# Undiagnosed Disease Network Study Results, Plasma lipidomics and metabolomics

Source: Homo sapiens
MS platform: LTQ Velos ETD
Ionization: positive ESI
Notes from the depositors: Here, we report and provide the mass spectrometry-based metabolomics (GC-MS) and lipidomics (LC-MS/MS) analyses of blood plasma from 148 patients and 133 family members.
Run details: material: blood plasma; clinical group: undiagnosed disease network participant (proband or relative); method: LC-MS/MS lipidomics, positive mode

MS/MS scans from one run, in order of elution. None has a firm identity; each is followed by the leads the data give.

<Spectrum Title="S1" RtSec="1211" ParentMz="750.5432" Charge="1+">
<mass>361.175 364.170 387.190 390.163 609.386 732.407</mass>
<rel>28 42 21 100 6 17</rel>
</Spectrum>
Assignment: The ion is C43H77NO7P+. A better scan would help confirm this.

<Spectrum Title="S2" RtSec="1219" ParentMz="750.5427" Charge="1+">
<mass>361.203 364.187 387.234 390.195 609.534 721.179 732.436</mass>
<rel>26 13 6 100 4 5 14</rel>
<annotation>"" "C16H31NO6P+" "" "C22H31O4P+•" "" "" ""</annotation>
</Spectrum>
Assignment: Best ion formula, uncertain: C43H77NO7P+. A better scan would help confirm this. (p = 0.69)

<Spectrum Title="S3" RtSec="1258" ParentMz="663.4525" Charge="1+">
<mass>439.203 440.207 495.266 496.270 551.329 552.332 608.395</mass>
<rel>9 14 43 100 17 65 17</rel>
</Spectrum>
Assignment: Likely Tris(2,4-di-tert-butylphenyl)phosphate, CC(C)(C)c1ccc(OP(=O)(Oc2ccc(C(C)(C)C)cc2C(C)(C)C)Oc2ccc(C(C)(C)C)cc2C(C)(C)C)c(C(C)(C)C)c1 (C42H63O4P, [M+H]+).
